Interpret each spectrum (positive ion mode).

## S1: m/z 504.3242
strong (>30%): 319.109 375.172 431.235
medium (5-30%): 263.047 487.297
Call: [M+NH4]+ of C29H43O4P; best candidate, uncertain: CC(C)(C)c1cc2c(c(C(C)(C)C)c1)OP(=O)(O)Oc1c(cc(C(C)(C)C)cc1C(C)(C)C)C2. Estimated probability 0.63. Retention time: 5.5 min.
Chance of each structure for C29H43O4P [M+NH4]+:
  CC(C)(C)c1cc2c(c(C(C)(C)C)c1)OP(=O)(O)Oc1c(cc(C(C)(C)C)cc1C(C)(C)C)C2 63%
  other 37%
Annotated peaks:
  m/z 263.047 C13H12O4P+
  m/z 319.109 C17H20O4P+
  m/z 375.172 C21H28O4P+
  m/z 431.235 C25H36O4P+
  m/z 487.297 C29H44O4P+

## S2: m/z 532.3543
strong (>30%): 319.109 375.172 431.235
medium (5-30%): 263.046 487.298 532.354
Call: Ion formula probably C31H48NO6+. What was isolated is the M+2 isotope of that ion. Retention time: 5.5 min.

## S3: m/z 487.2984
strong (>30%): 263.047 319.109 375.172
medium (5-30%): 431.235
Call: [M+H]+ of C29H43O4P; best candidate, uncertain: CC(C)(C)c1cc2c(c(C(C)(C)C)c1)OP(=O)(O)Oc1c(cc(C(C)(C)C)cc1C(C)(C)C)C2. Estimated probability 0.54. Retention time: 5.5 min.
Chance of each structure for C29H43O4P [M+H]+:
  CC(C)(C)c1cc2c(c(C(C)(C)C)c1)OP(=O)(O)Oc1c(cc(C(C)(C)C)cc1C(C)(C)C)C2 54%
  CC(C)(C)c1ccc2c(C(C)(C)C)c1Cc1c(C(C)(C)C)ccc(c1C(C)(C)C)OP(=O)(O)O2 4%
  COP1(=O)Oc2c(cc(C(C)(C)C)cc2C(C)(C)C)-c2cc(C(C)(C)C)cc(C(C)(C)C)c2O1 4%
  CC(C)(C)c1cc2c(c(C(C)(C)C)c1)Cc1c(cc(C(C)(C)C)cc1C(C)(C)C)OP(=O)(O)O2 4%
  other 34%
Annotated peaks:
  m/z 263.047 C13H12O4P+
  m/z 319.109 C17H20O4P+
  m/z 375.172 C21H28O4P+
  m/z 431.235 C25H36O4P+

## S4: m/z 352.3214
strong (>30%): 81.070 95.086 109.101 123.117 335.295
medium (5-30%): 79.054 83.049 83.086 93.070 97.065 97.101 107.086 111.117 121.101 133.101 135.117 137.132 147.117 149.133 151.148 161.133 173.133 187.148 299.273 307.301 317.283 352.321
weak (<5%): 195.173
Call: Tentatively the lipid FA 22:3 (C22H38O2, [M+NH4]+). Estimated probability 0.55. Retention time: 5.6 min.
Annotated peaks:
  m/z 79.054 C6H7+
  m/z 81.070 C6H9+
  m/z 83.049 C5H7O+
  m/z 83.086 C6H11+
  m/z 93.070 C7H9+
  m/z 95.086 C7H11+
  m/z 97.065 C6H9O+
  m/z 97.101 C7H13+
  m/z 107.086 C8H11+
  m/z 109.101 C8H13+
  m/z 111.117 C8H15+
  m/z 121.101 C9H13+
  m/z 123.117 C9H15+
  m/z 133.101 C10H13+
  m/z 135.117 C10H15+
  m/z 137.132 C10H17+
  m/z 147.117 C11H15+
  m/z 149.133 C11H17+
  m/z 151.148 C11H19+
  m/z 161.133 C12H17+
  m/z 173.133 C13H17+
  m/z 187.148 C14H19+
  m/z 299.273 C22H35+
  m/z 307.301 C21H39O+
  m/z 317.283 C22H37O+
  m/z 335.295 C22H39O2+
  m/z 352.321 precursor

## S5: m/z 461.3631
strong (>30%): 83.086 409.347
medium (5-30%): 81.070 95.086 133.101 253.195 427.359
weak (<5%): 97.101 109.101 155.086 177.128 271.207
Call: The ion is C29H49O4+. Retention time: 5.6 min.

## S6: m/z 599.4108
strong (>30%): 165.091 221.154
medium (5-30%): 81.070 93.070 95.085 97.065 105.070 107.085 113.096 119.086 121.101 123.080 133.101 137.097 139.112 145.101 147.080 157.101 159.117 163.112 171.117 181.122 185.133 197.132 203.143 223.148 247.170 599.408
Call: Ion formula probably C40H55O4+. Estimated probability 0.81. Retention time: 5.6 min.
Annotated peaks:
  m/z 81.070 C6H9+
  m/z 93.070 C7H9+
  m/z 95.085 C7H11+
  m/z 97.065 C6H9O+
  m/z 105.070 C8H9+
  m/z 107.085 C8H11+
  m/z 113.096 C7H13O+
  m/z 119.086 C9H11+
  m/z 121.101 C9H13+
  m/z 123.080 C8H11O+
  m/z 133.101 C10H13+
  m/z 137.097 C9H13O+
  m/z 139.112 C9H15O+
  m/z 145.101 C11H13+
  m/z 147.080 C10H11O+
  m/z 157.101 C12H13+
  m/z 159.117 C12H15+
  m/z 163.112 C11H15O+
  m/z 165.091 C10H13O2+
  m/z 171.117 C13H15+
  m/z 181.122 C11H17O2+
  m/z 185.133 C14H17+
  m/z 197.132 C15H17+
  m/z 203.143 C14H19O+
  m/z 221.154 C14H21O2+
  m/z 223.148 C17H19+
  m/z 247.170 C16H23O2+
  m/z 599.408 precursor

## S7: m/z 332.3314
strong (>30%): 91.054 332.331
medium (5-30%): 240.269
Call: [M]+ of C23H42N; probably Benzyl-dimethyl-tetradecylammonium, CCCCCCCCCCCCCC[N+](C)(C)Cc1ccccc1 or a near isomer. Class: Benzene and substituted derivatives. Estimated probability 0.82. Retention time: 5.6 min.
Chance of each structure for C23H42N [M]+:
  Benzyl-dimethyl-tetradecylammonium, CCCCCCCCCCCCCC[N+](C)(C)Cc1ccccc1 46%
  other 54%
Annotated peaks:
  m/z 91.054 C7H7+
  m/z 240.269 C16H34N+
  m/z 332.331 precursor

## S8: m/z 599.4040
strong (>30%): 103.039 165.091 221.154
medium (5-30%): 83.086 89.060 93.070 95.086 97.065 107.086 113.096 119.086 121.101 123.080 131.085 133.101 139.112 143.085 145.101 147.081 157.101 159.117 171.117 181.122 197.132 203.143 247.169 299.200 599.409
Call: Small ions: 171.117 C13H15+, 159.117 C12H15+, 157.101 C12H13+, 145.101 C11H13+, 143.085 C11H11+, 133.101 C10H13+, 131.085 C10H11+, 121.101 C9H13+, 119.086 C9H11+, 113.096 C7H13O+, 107.086 C8H11+, 103.039 C4H7O3+, 97.065 C6H9O+, 95.086 C7H11+, 93.070 C7H9+, 89.060 C4H9O2+, 83.086 C6H11+. Possible markers: 89.060 (polyethylene glycol unit). Ranked ion formulas (unconfirmed): C35H55N2O6+ 0.11. Retention time: 5.6 min.

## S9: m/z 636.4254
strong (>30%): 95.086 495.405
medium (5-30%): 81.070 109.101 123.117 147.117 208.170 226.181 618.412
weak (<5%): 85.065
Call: Tentatively the lipid PE 27:1;O (C32H62NO9P, [M+H]+). Estimated probability 0.71. Retention time: 5.7 min.
Annotated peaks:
  m/z 81.070 C6H9+
  m/z 85.065 C5H9O+
  m/z 95.086 C7H11+
  m/z 109.101 C8H13+
  m/z 123.117 C9H15+
  m/z 147.117 C11H15+
  m/z 208.170 C13H22NO+
  m/z 226.181 C13H24NO2+
  m/z 495.405 C30H55O5+
  m/z 618.412 C32H61NO8P+

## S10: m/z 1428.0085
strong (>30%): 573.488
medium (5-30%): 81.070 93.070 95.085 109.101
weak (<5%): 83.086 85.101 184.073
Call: The ion is C78H145N2O16P2+. Another ion of the same compound would help confirm this. Some main peaks are unassigned, so the spectrum may be mixed. Retention time: 5.7 min.

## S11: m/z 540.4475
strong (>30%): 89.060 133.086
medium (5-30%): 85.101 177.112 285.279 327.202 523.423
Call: Tentatively CCCCCCCCCCCCCCOCCOCCOCCOCCOCCOCCOCCO or a related isomer (C28H58O8, [M+NH4]+). Class: Organooxygen compounds. Estimated probability 0.52. Retention time: 5.7 min.
Chance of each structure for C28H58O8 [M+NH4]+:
  CCCCCCCCCCCCCCOCCOCCOCCOCCOCCOCCOCCO 52%
  other 48%
Annotated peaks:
  m/z 85.101 C6H13+
  m/z 285.279 C18H37O2+
  m/z 327.202 C14H31O8+
  m/z 523.423 C28H59O8+

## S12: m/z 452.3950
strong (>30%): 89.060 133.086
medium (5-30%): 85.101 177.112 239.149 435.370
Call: [M+NH4]+ of C24H50O6; probably CCCCCCCCCCCCCCOCCOCCOCCOCCOCCO or a near isomer. Class: Organooxygen compounds. Estimated probability 0.73. Retention time: 5.7 min.
Chance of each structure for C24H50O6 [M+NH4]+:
  CCCCCCCCCCCCCCOCCOCCOCCOCCOCCO 73%
  other 27%
Annotated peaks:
  m/z 85.101 C6H13+
  m/z 239.149 C10H23O6+
  m/z 435.370 C24H51O6+

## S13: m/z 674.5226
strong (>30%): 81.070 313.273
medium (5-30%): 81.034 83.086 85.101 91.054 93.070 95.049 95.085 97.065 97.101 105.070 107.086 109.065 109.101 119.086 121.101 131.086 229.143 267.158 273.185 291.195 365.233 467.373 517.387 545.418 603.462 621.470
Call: Ion formula probably C37H72NO9+. Estimated probability 0.50. Retention time: 5.7 min.
Annotated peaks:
  m/z 81.034 C5H5O+
  m/z 81.070 C6H9+
  m/z 83.086 C6H11+
  m/z 85.101 C6H13+
  m/z 91.054 C7H7+
  m/z 93.070 C7H9+
  m/z 95.049 C6H7O+
  m/z 95.085 C7H11+
  m/z 97.065 C6H9O+
  m/z 97.101 C7H13+
  m/z 105.070 C8H9+
  m/z 107.086 C8H11+
  m/z 109.065 C7H9O+
  m/z 109.101 C8H13+
  m/z 119.086 C9H11+
  m/z 121.101 C9H13+
  m/z 131.086 C10H11+
  m/z 229.143 C12H21O4+
  m/z 267.158 C15H23O4+
  m/z 273.185 C18H25O2+
  m/z 291.195 C18H27O3+
  m/z 313.273 C19H37O3+
  m/z 365.233 C21H33O5+
  m/z 467.373 C28H51O5+
  m/z 545.418 C34H57O5+
  m/z 603.462 C37H63O6+
  m/z 621.470 C37H65O7+

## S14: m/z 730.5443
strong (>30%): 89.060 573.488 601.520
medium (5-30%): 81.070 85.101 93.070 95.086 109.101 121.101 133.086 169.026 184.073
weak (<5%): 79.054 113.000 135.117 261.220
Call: Small ions: 133.086 C6H13O3+, 121.101 C9H13+, 109.101 C8H13+, 95.086 C7H11+, 93.070 C7H9+, 89.060 C4H9O2+, 85.101 C6H13+, 81.070 C6H9+. Possible markers: 133.086 (polyethylene glycol unit), 89.060 (polyethylene glycol unit). Ranked ion formulas (unconfirmed): C40H76NO10+ 0.27. Retention time: 5.8 min.

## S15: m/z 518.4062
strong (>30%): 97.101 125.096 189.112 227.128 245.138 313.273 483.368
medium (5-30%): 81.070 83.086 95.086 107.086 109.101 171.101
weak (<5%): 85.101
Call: Ion formula probably C28H56NO7+. Retention time: 5.8 min.
Annotated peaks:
  m/z 81.070 C6H9+
  m/z 83.086 C6H11+
  m/z 85.101 C6H13+
  m/z 95.086 C7H11+
  m/z 97.101 C7H13+
  m/z 107.086 C8H11+
  m/z 109.101 C8H13+
  m/z 125.096 C8H13O+
  m/z 171.101 C9H15O3+
  m/z 189.112 C9H17O4+
  m/z 227.128 C12H19O4+
  m/z 245.138 C12H21O5+
  m/z 313.273 C19H37O3+
  m/z 483.368 C28H51O6+

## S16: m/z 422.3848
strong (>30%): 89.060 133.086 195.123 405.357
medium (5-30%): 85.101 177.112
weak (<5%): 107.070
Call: Tentatively 2-[2-[2-(2-pentadecoxyethoxy)ethoxy]ethoxy]ethanol, CCCCCCCCCCCCCCCOCCOCCOCCOCCO or a related isomer (C23H48O5, [M+NH4]+). Estimated probability 0.69. Retention time: 5.8 min.
Chance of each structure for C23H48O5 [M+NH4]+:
  2-[2-[2-(2-pentadecoxyethoxy)ethoxy]ethoxy]ethanol, CCCCCCCCCCCCCCCOCCOCCOCCOCCO 69%
  other 31%
Annotated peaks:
  m/z 85.101 C6H13+
  m/z 107.070 C4H11O3+
  m/z 195.123 C8H19O5+
  m/z 405.357 C23H49O5+

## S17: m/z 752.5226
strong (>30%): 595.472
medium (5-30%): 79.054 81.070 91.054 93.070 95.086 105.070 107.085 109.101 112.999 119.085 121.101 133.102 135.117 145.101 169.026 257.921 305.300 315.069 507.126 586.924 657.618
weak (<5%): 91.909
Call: Tentatively CCC=CCC=CCC=CCC=CCCCCC(=O)OC(COC(=O)CCCCCCCC=CCC=CCCCCCC)COP(=O)(O)OCC or a related isomer (C42H71O8P, [M+NH4]+). Estimated probability 0.52. Retention time: 5.8 min.
Annotated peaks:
  m/z 79.054 C6H7+
  m/z 81.070 C6H9+
  m/z 91.054 C7H7+
  m/z 93.070 C7H9+
  m/z 95.086 C7H11+
  m/z 105.070 C8H9+
  m/z 107.085 C8H11+
  m/z 109.101 C8H13+
  m/z 112.999 CH6O4P+
  m/z 119.085 C9H11+
  m/z 121.101 C9H13+
  m/z 135.117 C10H15+
  m/z 145.101 C11H13+
  m/z 169.026 C4H10O5P+

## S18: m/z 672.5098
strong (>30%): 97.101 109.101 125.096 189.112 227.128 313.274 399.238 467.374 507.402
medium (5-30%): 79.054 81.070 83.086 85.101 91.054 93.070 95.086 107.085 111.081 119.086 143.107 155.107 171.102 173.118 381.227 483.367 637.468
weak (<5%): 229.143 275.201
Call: Ion formula probably C37H70NO9+. Retention time: 6.0 min.
Annotated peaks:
  m/z 79.054 C6H7+
  m/z 81.070 C6H9+
  m/z 83.086 C6H11+
  m/z 85.101 C6H13+
  m/z 91.054 C7H7+
  m/z 93.070 C7H9+
  m/z 95.086 C7H11+
  m/z 97.101 C7H13+
  m/z 107.085 C8H11+
  m/z 109.101 C8H13+
  m/z 111.081 C7H11O+
  m/z 119.086 C9H11+
  m/z 125.096 C8H13O+
  m/z 143.107 C8H15O2+
  m/z 155.107 C9H15O2+
  m/z 171.102 C9H15O3+
  m/z 173.118 C9H17O3+
  m/z 189.112 C9H17O4+
  m/z 227.128 C12H19O4+
  m/z 229.143 C12H21O4+
  m/z 275.201 C18H27O2+
  m/z 313.274 C19H37O3+
  m/z 399.238 C21H35O7+
  m/z 467.374 C28H51O5+
  m/z 483.367 C28H51O6+
  m/z 637.468 C37H65O8+

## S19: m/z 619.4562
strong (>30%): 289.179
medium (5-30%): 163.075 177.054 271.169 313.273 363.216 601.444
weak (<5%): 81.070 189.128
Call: Ion formula probably C37H63O7+. Retention time: 6.0 min.
Annotated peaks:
  m/z 81.070 C6H9+
  m/z 163.075 C10H11O2+
  m/z 177.054 C10H9O3+
  m/z 189.128 C13H17O+
  m/z 271.169 C18H23O2+
  m/z 289.179 C18H25O3+
  m/z 313.273 C19H37O3+
  m/z 363.216 C21H31O5+
  m/z 601.444 C37H61O6+

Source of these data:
Source: Cucumis melo and Bacillus subtilis
Instrument: Q Exactive
Study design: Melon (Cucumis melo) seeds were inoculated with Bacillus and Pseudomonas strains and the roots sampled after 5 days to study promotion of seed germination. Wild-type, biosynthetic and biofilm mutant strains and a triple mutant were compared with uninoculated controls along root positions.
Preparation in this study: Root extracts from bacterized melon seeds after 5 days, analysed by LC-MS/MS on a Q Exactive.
This injection: setting: root position: inicio; strain: FZB42; material: seed root; time: 5 days
Project: Bacterized roots 3
Tags: bacterial interactions
Accession: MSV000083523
